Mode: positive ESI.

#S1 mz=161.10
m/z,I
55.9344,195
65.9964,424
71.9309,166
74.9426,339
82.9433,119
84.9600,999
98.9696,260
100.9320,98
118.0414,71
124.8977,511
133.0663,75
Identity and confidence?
Likely inorganic or metal-containing ion. This scan alone may not settle the call. Estimated probability 0.78. tR 1.5 min.

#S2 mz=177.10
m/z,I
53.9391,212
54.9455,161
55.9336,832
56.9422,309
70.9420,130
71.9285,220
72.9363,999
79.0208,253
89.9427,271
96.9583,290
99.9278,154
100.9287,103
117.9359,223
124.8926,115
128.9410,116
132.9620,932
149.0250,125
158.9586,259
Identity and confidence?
Likely inorganic or metal-containing ion. Estimated probability 0.80. tR 1.5 min.

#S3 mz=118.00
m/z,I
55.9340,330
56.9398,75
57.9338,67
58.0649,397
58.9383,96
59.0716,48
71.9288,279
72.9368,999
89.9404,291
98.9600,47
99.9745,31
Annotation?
Likely inorganic or metal-containing ion. Estimated probability 0.80. tR 1.5 min.

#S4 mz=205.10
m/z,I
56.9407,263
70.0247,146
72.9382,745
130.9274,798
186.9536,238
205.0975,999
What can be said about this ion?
Likely inorganic or metal-containing ion. This scan alone may not settle the call. Estimated probability 0.78. tR 1.5 min.

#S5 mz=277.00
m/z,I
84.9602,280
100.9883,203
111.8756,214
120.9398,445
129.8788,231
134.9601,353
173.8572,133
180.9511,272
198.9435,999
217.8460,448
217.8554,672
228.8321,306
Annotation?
Likely inorganic or metal-containing ion. This scan alone may not settle the call. Estimated probability 0.78. tR 1.5 min.

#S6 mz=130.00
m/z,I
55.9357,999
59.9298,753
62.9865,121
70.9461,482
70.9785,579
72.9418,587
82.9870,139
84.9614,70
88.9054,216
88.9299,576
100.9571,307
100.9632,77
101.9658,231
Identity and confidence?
Likely inorganic or metal-containing ion. This scan alone may not settle the call. Estimated probability 0.78. tR 1.5 min.

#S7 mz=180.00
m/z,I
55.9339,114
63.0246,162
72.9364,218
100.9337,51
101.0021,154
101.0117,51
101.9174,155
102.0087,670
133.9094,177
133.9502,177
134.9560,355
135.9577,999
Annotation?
Likely inorganic or metal-containing ion. Estimated probability 0.80. tR 1.5 min.

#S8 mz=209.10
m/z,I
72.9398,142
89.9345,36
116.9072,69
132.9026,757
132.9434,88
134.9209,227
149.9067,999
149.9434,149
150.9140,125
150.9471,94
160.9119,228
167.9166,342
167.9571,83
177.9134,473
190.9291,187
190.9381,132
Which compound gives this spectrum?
Likely inorganic or metal-containing ion. Estimated probability 0.80. tR 1.5 min.

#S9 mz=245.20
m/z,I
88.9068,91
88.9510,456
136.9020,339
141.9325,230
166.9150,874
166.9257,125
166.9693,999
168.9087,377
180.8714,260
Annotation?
Likely inorganic or metal-containing ion. This scan alone may not settle the call. Estimated probability 0.78. tR 1.5 min.

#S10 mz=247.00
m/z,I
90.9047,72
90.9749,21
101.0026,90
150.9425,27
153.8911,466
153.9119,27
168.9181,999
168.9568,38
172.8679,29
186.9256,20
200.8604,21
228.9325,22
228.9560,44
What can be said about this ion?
Likely inorganic or metal-containing ion. Estimated probability 0.80. tR 1.5 min.

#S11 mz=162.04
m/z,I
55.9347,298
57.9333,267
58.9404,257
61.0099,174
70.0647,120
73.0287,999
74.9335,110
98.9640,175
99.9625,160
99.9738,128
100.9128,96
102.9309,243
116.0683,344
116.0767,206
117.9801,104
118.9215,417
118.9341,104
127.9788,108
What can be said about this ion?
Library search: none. Formula: undetermined. tR 1.5 min.

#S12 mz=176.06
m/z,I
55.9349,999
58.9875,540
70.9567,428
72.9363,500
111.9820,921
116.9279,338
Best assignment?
Likely inorganic or metal-containing ion. This scan alone may not settle the call. Estimated probability 0.78. tR 1.6 min.

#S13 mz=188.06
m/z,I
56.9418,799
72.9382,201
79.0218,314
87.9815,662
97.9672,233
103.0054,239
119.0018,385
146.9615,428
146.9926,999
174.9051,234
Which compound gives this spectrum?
Likely inorganic or metal-containing ion. This scan alone may not settle the call. Estimated probability 0.78. tR 1.6 min.

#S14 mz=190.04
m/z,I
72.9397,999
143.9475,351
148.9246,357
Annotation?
Likely inorganic or metal-containing ion. This scan alone may not settle the call. Estimated probability 0.78. tR 1.6 min.

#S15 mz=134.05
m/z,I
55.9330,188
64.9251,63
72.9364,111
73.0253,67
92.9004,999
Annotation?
Likely inorganic or metal-containing ion. Estimated probability 0.80. tR 1.6 min.

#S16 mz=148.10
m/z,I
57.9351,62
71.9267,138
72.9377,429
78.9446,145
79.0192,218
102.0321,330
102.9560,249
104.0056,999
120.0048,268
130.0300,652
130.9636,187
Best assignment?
Likely inorganic or metal-containing ion. This scan alone may not settle the call. Estimated probability 0.78. tR 1.6 min.

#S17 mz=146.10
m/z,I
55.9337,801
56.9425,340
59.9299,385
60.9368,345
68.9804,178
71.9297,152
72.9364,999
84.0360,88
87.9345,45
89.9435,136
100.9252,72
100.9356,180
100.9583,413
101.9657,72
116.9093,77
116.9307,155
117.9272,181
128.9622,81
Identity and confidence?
Likely inorganic or metal-containing ion. Estimated probability 0.80. tR 1.6 min.

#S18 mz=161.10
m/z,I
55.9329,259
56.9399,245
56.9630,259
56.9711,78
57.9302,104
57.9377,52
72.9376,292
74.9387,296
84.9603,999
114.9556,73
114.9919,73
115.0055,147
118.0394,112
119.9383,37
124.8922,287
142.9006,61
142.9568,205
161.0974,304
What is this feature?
Likely inorganic or metal-containing ion. Estimated probability 0.80. tR 1.6 min.

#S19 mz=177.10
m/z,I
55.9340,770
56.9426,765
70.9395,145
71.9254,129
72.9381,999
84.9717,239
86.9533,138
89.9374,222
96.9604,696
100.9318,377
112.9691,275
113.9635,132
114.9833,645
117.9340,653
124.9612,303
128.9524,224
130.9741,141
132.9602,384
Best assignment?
Likely inorganic or metal-containing ion. Estimated probability 0.80. tR 1.6 min.

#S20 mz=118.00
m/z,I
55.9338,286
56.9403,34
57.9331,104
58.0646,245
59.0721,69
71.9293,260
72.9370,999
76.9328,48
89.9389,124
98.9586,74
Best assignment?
Likely inorganic or metal-containing ion. Estimated probability 0.80. tR 1.6 min.

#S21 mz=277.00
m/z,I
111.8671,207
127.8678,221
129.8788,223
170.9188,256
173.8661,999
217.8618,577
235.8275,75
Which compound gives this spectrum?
Likely inorganic or metal-containing ion. Estimated probability 0.80. tR 1.6 min.

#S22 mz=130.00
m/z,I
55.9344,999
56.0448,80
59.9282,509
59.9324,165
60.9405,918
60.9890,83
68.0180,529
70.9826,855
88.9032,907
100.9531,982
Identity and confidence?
Likely inorganic or metal-containing ion. Estimated probability 0.80. tR 1.6 min.

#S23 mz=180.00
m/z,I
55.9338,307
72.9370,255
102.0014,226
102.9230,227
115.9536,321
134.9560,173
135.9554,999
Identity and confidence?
Likely inorganic or metal-containing ion. Estimated probability 0.80. tR 1.6 min.

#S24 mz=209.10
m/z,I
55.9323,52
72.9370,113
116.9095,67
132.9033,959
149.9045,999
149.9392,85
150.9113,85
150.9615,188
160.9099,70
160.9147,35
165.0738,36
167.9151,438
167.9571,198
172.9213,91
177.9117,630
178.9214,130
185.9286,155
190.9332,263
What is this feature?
Likely inorganic or metal-containing ion. Estimated probability 0.80. tR 1.6 min.

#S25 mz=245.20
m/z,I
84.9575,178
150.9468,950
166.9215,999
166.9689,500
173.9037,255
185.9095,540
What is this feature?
Likely inorganic or metal-containing ion. This scan alone may not settle the call. Estimated probability 0.78. tR 1.6 min.

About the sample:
MS platform: ABI Sciex 5600 TripleTOF
Run type: standard
This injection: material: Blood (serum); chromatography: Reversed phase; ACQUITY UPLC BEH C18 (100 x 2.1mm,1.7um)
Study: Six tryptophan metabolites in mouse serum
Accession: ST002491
